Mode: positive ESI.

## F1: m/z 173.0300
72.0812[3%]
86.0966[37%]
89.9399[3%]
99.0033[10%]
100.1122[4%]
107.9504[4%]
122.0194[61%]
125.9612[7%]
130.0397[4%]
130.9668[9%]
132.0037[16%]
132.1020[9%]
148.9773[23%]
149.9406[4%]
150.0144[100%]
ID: Unassigned. Retention 319 s.

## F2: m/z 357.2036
81.0700[3%] = C6H9+
85.0286[2%] = C4H5O2+
90.9766[10%]
93.0699[1%] = C7H9+
95.0857[3%] = C7H11+
107.0857[4%] = C8H11+
109.1012[2%] = C8H13+
119.0856[1%] = C9H11+
121.1013[1%] = C9H13+
133.1012[1%] = C10H13+
135.1170[4%] = C10H15+
147.1171[3%] = C11H15+
149.1326[1%] = C11H17+
161.1328[5%] = C12H17+
163.1478[2%] = C12H19+
175.1487[4%] = C13H19+
215.1794[1%] = C16H23+
220.9350[5%]
230.0912[2%] = C12H15NaO3+•
231.0998[6%] = C12H16NaO3+
339.1925[3%] = C20H28NaO3+
357.2042[100%] = C20H30NaO4+ precursor
ID: Ion formula probably C20H30NaO4+. A better scan would help confirm this. (p = 0.83). Retention 316 s.

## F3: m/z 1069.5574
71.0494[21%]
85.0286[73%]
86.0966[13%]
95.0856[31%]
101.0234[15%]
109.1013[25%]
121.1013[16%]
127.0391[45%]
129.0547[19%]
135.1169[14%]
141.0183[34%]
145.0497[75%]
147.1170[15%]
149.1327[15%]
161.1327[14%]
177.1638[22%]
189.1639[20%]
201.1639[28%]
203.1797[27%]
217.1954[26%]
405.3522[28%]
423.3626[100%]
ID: Low-mass fragments fit 161.1327 C12H17+, 149.1327 C11H17+, 147.1170 C11H15+, 145.0497 C6H9O4+, 135.1169 C10H15+, 129.0547 C6H9O3+, 127.0391 C6H7O3+, 121.1013 C9H13+, 109.1013 C8H13+, 101.0234 C4H5O3+, 95.0856 C7H11+, 86.0966 C5H12N+, 85.0286 C4H5O2+, 71.0494 C4H7O+. Retention 317 s.

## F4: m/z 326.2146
67.0546[9%] = C5H7+
69.0702[18%] = C5H9+
76.0219[3%]
79.0545[5%] = C6H7+
81.0701[100%] = C6H9+
83.0857[4%] = C6H11+
88.0217[4%] = C3H6NS+
93.0700[17%] = C7H9+
95.0856[49%] = C7H11+
97.1012[3%]
98.9842[12%]
105.0006[3%]
107.0856[17%] = C8H11+
109.1013[35%] = C8H13+
111.1168[4%] = C8H15+
121.1012[33%] = C9H13+
122.0271[52%] = C3H8NO2S+
123.1169[21%] = C9H15+
135.1171[17%] = C10H15+
137.1326[13%] = C10H17+
149.1326[41%] = C11H17+
205.1948[5%] = C15H25+
ID: Likely S-farnesylcysteine, CC(C)=CCCC(C)=CCCC(C)=CCSCC(N)C(=O)O (C18H31NO2S, [M+H]+). Likely class: Prenol lipids. (p = 0.70). Retention 315 s.
Candidates for C18H31NO2S [M+H]+, with the chance of each: S-farnesylcysteine, CC(C)=CCCC(C)=CCCC(C)=CCSCC(N)C(=O)O (0.70) | CC(C)=CCCC(C)=CCCC(C)=CCNC(CS)C(=O)O (0.08) | something else (0.22)

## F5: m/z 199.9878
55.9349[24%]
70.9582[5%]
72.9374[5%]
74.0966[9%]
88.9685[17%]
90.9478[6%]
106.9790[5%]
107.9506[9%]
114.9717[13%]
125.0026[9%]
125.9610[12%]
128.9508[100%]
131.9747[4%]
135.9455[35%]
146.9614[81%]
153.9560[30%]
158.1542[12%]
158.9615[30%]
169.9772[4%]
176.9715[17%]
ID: Likely inorganic or metal-containing ion. (p = 0.80). Retention 318 s.

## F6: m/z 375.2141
81.0703[2%] = C6H9+
93.0696[2%] = C7H9+
95.0858[2%] = C7H11+
105.8563[1%]
107.0856[1%] = C8H11+
108.0893[1%]
109.1015[2%] = C8H13+
121.1010[2%] = C9H13+
123.0797[2%] = C8H11O+
147.1172[2%] = C11H15+
149.1331[1%] = C11H17+
151.0755[21%] = C9H11O2+
161.1326[2%] = C12H17+
191.1058[2%]
215.1768[1%]
235.0943[18%] = C11H16NaO4+
283.2413[1%]
338.2423[2%]
354.7661[1%]
356.2670[9%]
357.2792[15%]
375.2148[100%] = C20H32NaO5+ precursor
ID: Likely formula C20H32O5 ([M+Na]+, ion C20H32NaO5+). (p = 0.84). Retention 319 s.
Candidates for C20H32O5 [M+Na]+, with the chance of each: Thromboxane A2, CCCCCC(O)C=CC1OC2CC(O2)C1CC=CCCCC(=O)O (0.38) | something else (0.62)

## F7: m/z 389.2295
60.0812[8%]
85.0285[86%] = C4H5O2+
86.0320[6%]
93.0697[2%]
95.0855[2%]
103.0391[3%]
105.0699[17%] = C8H9+
106.0730[9%]
109.1008[2%]
121.1009[2%]
144.1021[2%]
145.0495[8%] = C6H9O4+
147.1179[3%]
156.0119[3%]
159.1177[2%]
235.0750[5%]
335.2369[3%]
353.2459[10%]
370.2835[2%]
371.2596[5%]
389.2306[100%] = C21H34NaO5+ precursor
ID: Tentatively Cortolone, CC12CCC(O)CC1CCC1C2C(=O)CC2(C)C1CCC2(O)C(O)CO (C21H34O5, [M+Na]+). (p = 0.51). Retention 318 s.
Candidates for C21H34O5 [M+Na]+, with the chance of each: Cortolone, CC12CCC(O)CC1CCC1C2C(=O)CC2(C)C1CCC2(O)C(O)CO (0.51) | something else (0.49)

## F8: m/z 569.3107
55.0647[5%]
105.1416[5%]
151.0755[34%] = C9H11O2+
166.1204[5%]
453.3336[100%]
454.3407[10%]
471.3464[79%] = C28H48NaO4+
489.3536[23%] = C28H50NaO5+
556.1045[6%]
ID: Likely formula C28H50O8S ([M+Na]+, ion C28H50NaO8S+). (p = 0.94). Retention 316 s.
